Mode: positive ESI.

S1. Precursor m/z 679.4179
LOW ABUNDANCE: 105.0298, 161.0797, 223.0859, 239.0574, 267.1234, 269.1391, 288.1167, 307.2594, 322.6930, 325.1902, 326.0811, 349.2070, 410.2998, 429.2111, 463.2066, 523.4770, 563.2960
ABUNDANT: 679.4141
Best ion formula, uncertain: C39H60NaO8+. This ion alone may not settle the call. tR 450 s.

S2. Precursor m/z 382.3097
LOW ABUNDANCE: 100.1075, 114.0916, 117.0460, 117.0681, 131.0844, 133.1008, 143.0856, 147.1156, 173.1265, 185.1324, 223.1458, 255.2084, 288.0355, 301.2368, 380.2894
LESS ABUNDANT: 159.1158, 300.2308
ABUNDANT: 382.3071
C26H40NO+; most likely C26H39NO as [M+H]+. No structure assigned. This scan alone may not settle the call. Estimated probability 0.93. tR 455 s.
Annotated peaks: 114.0916 C6H12NO+; 131.0844 C10H11+; 133.1008 C10H13+; 143.0856 C11H11+; 147.1156 C11H15+; 159.1158 C12H15+; 185.1324 C14H17+ (loss of C12H23NO); 255.2084 C19H27+ (loss of C7H13NO); 300.2308 C20H30NO+ (loss of C6H10); 382.3071 C26H40NO+ precursor
Candidates for C26H39NO [M+H]+, with the chance of each: CC(C)c1ccc2c(c1)CCC1C(C)(C(=O)NC3CCCCC3)CCCC21C: 0.44; C=C1CC23CCC4C(C)(C(=O)NC5CCCCC5)CCCC4(C)C2=CCC1C3: 0.11; not listed: 0.45

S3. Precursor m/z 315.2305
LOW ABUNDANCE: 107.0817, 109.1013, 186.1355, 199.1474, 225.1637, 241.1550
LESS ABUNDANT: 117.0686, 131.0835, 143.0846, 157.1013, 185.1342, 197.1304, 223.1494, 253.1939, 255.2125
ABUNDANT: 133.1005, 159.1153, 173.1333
C21H31O2+; most likely C21H30O2 as [M+H]+. No structure assigned. Estimated probability 0.93. tR 459 s.
Annotated peaks: 109.1013 C8H13+; 117.0686 C9H9+ (loss of C12H22O2); 133.1005 C10H13+ (loss of C11H18O2); 143.0846 C11H11+ (loss of C10H20O2); 157.1013 C12H13+ (loss of C9H18O2); 173.1333 C13H17+ (loss of C8H14O2); 199.1474 C15H19+ (loss of C6H12O2); 225.1637 C17H21+ (loss of C4H10O2); 253.1939 C19H25+ (loss of C2H6O2); 255.2125 C19H27+ (loss of C2H4O2)
Candidates for C21H30O2 [M+H]+, with the chance of each: Methyl dehydroabietate, COC(=O)C1(C)CCCC2(C)c3ccc(C(C)C)cc3CCC12: 0.45; not listed: 0.55

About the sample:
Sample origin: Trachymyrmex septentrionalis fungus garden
Acquired on: maXis
Latitude and longitude as deposited: 34.58 N, 78.45 W
Method: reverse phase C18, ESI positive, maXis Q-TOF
Extract: dichloromethane-methanol 2:1
Material: fungus garden
Study: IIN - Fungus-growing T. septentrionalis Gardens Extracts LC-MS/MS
